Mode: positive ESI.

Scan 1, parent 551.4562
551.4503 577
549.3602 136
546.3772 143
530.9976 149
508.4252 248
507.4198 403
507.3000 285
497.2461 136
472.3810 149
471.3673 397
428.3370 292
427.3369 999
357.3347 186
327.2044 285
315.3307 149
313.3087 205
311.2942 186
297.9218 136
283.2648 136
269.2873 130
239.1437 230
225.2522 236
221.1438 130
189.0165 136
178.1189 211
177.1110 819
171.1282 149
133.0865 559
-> Best ion formula, uncertain: C30H63O8+. A better scan would help confirm this. RT 479 s.

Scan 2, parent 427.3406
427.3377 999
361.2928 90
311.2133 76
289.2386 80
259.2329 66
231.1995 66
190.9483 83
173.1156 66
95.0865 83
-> Best ion formula, uncertain: C23H48NaO5+. Another ion of the same compound would help confirm this. RT 462 s.

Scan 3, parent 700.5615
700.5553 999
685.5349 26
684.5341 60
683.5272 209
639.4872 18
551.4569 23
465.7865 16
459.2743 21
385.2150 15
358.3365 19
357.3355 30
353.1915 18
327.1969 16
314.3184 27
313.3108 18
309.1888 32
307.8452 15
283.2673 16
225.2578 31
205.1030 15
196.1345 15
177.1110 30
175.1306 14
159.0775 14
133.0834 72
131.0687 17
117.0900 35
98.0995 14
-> Best ion formula, uncertain: C36H78NO11+. A better scan would help confirm this. RT 475 s.
Ranked candidates for C36H74O11 [M+NH4]+: CCCCCCCCCCCCCCCCOCCOCCOCCOCCOCCOCCOCCOCCOCCOCCO (0.30); something else (0.70)

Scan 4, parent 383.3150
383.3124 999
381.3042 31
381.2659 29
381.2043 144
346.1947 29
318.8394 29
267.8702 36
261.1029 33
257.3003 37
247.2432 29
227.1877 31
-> Ion formula C21H44NaO4+; adduct and structure open. Another ion of the same compound would help confirm this. RT 462 s.

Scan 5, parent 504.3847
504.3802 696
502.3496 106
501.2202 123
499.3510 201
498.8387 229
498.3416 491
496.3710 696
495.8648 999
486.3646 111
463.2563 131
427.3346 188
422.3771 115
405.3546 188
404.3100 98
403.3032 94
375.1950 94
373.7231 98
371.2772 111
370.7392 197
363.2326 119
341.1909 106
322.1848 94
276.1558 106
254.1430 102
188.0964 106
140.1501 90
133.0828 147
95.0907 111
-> Best ion formula, uncertain: C27H54NO7+. A better scan would help confirm this. Much of the strong signal is not assigned to this ion. RT 472 s.

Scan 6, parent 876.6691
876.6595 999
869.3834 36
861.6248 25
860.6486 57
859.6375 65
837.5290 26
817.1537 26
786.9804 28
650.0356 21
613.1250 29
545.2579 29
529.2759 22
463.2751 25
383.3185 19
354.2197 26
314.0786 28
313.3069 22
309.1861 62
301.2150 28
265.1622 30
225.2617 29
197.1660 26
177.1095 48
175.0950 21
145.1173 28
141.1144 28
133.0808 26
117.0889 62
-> Best ion formula, uncertain: C44H94NO15+. A better scan would help confirm this. RT 468 s.

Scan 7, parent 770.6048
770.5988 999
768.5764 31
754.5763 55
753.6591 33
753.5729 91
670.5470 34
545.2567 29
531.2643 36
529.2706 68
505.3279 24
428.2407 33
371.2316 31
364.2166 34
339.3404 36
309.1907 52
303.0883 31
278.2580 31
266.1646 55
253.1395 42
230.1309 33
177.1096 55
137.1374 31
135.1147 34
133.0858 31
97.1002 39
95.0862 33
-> Best ion formula, uncertain: C40H84NO12+. A better scan would help confirm this. RT 478 s.
Ranked candidates for C40H80O12 [M+NH4]+: CCCCCCCCC=CCCCCCCCCOCCOCCOCCOCCOCCOCCOCCOCCOCCOCCOCCO (in silico) (0.10); something else (0.90)

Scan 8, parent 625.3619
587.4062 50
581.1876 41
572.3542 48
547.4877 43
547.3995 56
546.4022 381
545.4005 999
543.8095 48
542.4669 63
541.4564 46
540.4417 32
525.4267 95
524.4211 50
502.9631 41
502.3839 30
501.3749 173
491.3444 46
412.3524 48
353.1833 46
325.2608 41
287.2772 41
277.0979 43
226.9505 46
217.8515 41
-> [M+Na]+ of C28H58O11S; a weak lead is CCCCCCCCCCCCCCOCCOCCOCCOCCOCCOCCOCCOS(=O)(=O)O or something close to it. RT 451 s.
Ranked candidates for C28H58O11S [M+Na]+: CCCCCCCCCCCCCCOCCOCCOCCOCCOCCOCCOCCOS(=O)(=O)O (0.64); something else (0.36)

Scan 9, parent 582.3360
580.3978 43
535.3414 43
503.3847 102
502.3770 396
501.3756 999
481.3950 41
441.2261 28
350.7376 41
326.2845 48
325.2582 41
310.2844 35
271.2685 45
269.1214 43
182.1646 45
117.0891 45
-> Best ion formula, uncertain: C26H54NaO10S+. What was isolated is the M+1 isotope of that ion. RT 450 s.

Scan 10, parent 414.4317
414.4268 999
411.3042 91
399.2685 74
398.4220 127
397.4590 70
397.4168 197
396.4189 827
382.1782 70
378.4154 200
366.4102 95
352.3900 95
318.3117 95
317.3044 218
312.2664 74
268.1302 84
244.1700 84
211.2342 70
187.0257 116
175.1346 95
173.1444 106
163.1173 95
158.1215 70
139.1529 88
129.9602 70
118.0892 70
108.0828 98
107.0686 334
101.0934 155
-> Best ion formula, uncertain: C26H56NO2+. RT 461 s.

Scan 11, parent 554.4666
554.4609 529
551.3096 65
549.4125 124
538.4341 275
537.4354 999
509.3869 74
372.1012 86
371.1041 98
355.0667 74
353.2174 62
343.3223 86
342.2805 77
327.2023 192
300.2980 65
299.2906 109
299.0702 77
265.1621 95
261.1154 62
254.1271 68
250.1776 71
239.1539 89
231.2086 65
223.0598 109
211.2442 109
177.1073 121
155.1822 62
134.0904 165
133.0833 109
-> Best ion formula, uncertain: C29H64NO8+. A better scan would help confirm this. RT 460 s.

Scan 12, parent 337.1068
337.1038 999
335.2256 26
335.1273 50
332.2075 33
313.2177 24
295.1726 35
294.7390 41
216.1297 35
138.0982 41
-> Best ion formula, uncertain: C18H18NaO5+. Another ion of the same compound would help confirm this. RT 458 s.

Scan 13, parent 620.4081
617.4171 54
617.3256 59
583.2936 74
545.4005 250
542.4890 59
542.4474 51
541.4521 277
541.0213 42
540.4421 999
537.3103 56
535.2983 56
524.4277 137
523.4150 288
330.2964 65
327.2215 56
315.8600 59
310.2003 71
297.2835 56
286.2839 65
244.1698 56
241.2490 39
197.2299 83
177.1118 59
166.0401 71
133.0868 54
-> Best ion formula, uncertain: C28H62NO11S+. Another ion of the same compound would help confirm this. RT 452 s.

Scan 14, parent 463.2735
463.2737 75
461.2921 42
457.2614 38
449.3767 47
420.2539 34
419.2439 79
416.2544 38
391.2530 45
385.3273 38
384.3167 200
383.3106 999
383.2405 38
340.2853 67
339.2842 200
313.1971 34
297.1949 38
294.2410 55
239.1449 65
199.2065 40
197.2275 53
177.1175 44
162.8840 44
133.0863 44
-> [M+Na]+ of C21H44O7S; a weak lead is 2-[2-(2-pentadecoxyethoxy)ethoxy]ethyl hydrogen sulfate, CCCCCCCCCCCCCCCOCCOCCOCCOS(=O)(=O)O or something close to it. A better scan would help confirm this. RT 457 s.
Ranked candidates for C21H44O7S [M+Na]+: 2-[2-(2-pentadecoxyethoxy)ethoxy]ethyl hydrogen sulfate, CCCCCCCCCCCCCCCOCCOCCOCCOS(=O)(=O)O (0.53); something else (0.47)

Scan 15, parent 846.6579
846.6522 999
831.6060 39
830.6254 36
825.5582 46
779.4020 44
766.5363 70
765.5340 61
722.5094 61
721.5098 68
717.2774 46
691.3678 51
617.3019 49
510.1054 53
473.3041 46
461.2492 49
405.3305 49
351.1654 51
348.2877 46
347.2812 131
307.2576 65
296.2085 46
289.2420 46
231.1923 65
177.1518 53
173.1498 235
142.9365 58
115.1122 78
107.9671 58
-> Best ion formula, uncertain: C43H92NO14+. A better scan would help confirm this. RT 456 s.

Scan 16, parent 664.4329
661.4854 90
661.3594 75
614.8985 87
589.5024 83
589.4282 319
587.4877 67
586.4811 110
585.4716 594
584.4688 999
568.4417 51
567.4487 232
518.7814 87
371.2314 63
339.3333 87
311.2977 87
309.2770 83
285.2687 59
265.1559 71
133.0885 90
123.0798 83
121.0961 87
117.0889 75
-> Best ion formula, uncertain: C30H66NO12S+. RT 453 s.

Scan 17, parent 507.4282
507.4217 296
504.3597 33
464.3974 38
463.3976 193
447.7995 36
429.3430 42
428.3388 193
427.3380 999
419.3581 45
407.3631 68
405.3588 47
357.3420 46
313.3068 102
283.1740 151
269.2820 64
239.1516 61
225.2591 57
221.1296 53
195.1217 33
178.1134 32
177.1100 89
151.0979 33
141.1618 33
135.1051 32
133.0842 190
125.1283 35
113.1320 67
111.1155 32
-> Best ion formula, uncertain: C28H59O7+. RT 480 s.
Ranked candidates for C28H58O7 [M+H]+: CCCCCCCCCCCCCCCCOCCOCCOCCOCCOCCOCCO (0.37); something else (0.63)

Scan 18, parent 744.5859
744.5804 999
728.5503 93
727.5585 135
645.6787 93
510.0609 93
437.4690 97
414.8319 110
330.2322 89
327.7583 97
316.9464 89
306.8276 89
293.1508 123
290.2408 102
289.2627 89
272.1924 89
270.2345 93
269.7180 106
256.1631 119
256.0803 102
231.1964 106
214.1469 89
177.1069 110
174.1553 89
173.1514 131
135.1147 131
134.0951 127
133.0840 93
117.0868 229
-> Best ion formula, uncertain: C38H82NO12+. Likely class: Organooxygen compounds. A better scan would help confirm this. RT 474 s.

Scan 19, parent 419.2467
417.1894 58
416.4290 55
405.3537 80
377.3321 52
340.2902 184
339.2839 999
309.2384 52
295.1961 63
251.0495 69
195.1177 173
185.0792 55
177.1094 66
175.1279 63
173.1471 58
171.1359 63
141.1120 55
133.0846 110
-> Best ion formula, uncertain: C19H40NaO6S+. Another ion of the same compound would help confirm this. RT 460 s.

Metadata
Source: Homo sapiens
Instrument: maXis
Sample: material: skin swab
Data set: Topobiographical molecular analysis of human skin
